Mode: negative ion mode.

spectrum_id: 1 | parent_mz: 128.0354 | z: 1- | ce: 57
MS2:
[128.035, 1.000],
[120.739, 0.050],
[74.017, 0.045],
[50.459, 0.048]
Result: Composition C5H6NO3-; not identified further. A better scan would help confirm this. RT = 3.1 min

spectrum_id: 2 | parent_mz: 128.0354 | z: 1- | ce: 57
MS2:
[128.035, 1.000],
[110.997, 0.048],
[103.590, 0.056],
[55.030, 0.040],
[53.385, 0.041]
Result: Composition C5H6NO3-; not identified further. A better scan would help confirm this. RT = 3.2 min

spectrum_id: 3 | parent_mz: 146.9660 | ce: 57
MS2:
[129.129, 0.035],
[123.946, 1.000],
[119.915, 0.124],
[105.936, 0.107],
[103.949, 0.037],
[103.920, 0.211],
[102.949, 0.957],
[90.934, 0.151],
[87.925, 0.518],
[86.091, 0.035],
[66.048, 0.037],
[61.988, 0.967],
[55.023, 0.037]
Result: Likely inorganic or metal-containing ion. Estimated probability 0.80. The spectrum may be mixed. RT = 3.2 min

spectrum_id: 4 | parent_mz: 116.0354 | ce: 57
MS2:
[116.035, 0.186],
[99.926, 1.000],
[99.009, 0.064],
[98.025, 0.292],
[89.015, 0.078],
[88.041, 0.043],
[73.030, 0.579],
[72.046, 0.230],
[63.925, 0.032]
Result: Composition C4H6NO3-; not identified further. Estimated probability 1.00. The spectrum may be mixed. RT = 3.3 min

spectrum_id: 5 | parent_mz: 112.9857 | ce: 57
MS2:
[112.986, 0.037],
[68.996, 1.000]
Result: [M-H]- of C2HF3O2, probably Trifluoroacetic acid, O=C(O)C(F)(F)F. A better scan would help confirm this. Estimated probability 0.76. RT = 3.1 min.
Chance of each structure for C2HF3O2 [M-H]-: Trifluoroacetic acid, O=C(O)C(F)(F)F (0.76); not listed (0.24)

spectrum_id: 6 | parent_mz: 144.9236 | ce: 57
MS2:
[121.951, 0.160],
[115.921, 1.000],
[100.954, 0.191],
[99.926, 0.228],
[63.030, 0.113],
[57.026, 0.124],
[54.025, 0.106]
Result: Likely inorganic or metal-containing ion. Estimated probability 0.80. RT = 3.0 min

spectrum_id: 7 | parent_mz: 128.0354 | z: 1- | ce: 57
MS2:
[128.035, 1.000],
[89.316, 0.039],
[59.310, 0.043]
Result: Composition C5H6NO3-; not identified further. A better scan would help confirm this. RT = 3.2 min

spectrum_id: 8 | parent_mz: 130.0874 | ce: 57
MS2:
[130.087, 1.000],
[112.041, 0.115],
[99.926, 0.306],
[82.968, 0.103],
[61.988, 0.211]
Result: Best ion formula, uncertain: C6H12NO2-. A better scan would help confirm this. RT = 3.4 min

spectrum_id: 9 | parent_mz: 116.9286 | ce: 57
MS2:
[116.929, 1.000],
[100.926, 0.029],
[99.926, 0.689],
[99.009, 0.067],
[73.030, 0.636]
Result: Unassigned. The spectrum may be mixed. RT = 3.3 min

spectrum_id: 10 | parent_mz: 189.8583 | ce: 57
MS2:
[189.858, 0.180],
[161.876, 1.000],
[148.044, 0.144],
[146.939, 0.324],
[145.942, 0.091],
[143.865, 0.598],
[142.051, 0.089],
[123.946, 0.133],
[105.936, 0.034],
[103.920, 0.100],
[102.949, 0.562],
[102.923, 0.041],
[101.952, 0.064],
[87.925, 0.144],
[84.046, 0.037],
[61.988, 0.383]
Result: Likely inorganic or metal-containing ion. Estimated probability 0.80. RT = 3.1 min

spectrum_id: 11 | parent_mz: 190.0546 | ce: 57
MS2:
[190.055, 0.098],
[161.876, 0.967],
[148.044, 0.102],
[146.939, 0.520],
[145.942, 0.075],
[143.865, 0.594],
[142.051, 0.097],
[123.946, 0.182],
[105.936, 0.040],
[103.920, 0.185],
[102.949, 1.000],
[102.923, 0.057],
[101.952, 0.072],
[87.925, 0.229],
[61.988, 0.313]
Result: Composition C7H12NO3S-; not identified further. Some main peaks are unassigned, so the spectrum may be mixed. The spectrum may be mixed. RT = 3.0 min

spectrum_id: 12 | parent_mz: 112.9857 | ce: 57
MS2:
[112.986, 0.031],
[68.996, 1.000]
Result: [M-H]- of C2HF3O2, probably Trifluoroacetic acid, O=C(O)C(F)(F)F. A better scan would help confirm this. Estimated probability 0.76. RT = 3.2 min.
Chance of each structure for C2HF3O2 [M-H]-: Trifluoroacetic acid, O=C(O)C(F)(F)F (0.76); not listed (0.24)

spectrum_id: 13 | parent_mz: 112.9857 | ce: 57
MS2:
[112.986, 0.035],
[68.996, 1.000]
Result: [M-H]- of C2HF3O2; best candidate, uncertain: Trifluoroacetic acid, O=C(O)C(F)(F)F. A better scan would help confirm this. Estimated probability 0.65. RT = 3.5 min.
Chance of each structure for C2HF3O2 [M-H]-: Trifluoroacetic acid, O=C(O)C(F)(F)F (0.65); 2,2-difluoro-2-hydroxyacetyl fluoride, O=C(F)C(O)(F)F (0.03); not listed (0.32)

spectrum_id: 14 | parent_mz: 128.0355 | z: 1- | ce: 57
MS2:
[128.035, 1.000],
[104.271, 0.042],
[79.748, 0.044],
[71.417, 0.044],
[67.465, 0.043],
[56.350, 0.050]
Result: Composition C5H6NO3-; not identified further. A better scan would help confirm this. RT = 3.4 min

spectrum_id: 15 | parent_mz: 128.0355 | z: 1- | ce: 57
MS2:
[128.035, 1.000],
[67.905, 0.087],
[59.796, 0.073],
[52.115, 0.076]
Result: Best ion formula, uncertain: C5H6NO3-. A better scan would help confirm this. RT = 3.5 min

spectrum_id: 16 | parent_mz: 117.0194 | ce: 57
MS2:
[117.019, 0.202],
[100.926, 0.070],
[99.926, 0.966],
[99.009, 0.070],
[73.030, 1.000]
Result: [M-H]- of C4H6O4, probably Succinic acid, O=C(O)CCC(=O)O. Estimated probability 0.75. RT = 3.4 min.
Chance of each structure for C4H6O4 [M-H]-: Succinic acid, O=C(O)CCC(=O)O (0.75); not listed (0.25)

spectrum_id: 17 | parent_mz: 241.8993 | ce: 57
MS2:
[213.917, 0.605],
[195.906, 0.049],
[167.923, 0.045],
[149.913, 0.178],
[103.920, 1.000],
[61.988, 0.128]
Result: Likely inorganic or metal-containing ion. Estimated probability 0.80. RT = 3.5 min

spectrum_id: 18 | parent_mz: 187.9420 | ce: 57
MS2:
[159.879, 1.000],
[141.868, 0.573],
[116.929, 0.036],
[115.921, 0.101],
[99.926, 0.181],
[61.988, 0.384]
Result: Likely inorganic or metal-containing ion. Estimated probability 0.80. The spectrum may be mixed. RT = 3.3 min

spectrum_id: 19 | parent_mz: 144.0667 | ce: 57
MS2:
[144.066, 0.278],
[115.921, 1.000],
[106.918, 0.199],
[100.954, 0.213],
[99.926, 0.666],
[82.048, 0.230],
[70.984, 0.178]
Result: Best ion formula, uncertain: C6H10NO3-. A better scan would help confirm this. Some main peaks are unassigned, so the spectrum may be mixed. RT = 3.4 min

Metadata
Study organism: Eggerthella lenta
MS platform: Thermo Q Exactive HF hybrid Orbitrap
Sample: chromatography: HILIC; ACQUITY UPLC BEH Amide (150 x 2.1mm,1.7um); material: Bacterial culture supernatant; arg group: HR; strain: 2243; time point: TP3; time: 44
Study: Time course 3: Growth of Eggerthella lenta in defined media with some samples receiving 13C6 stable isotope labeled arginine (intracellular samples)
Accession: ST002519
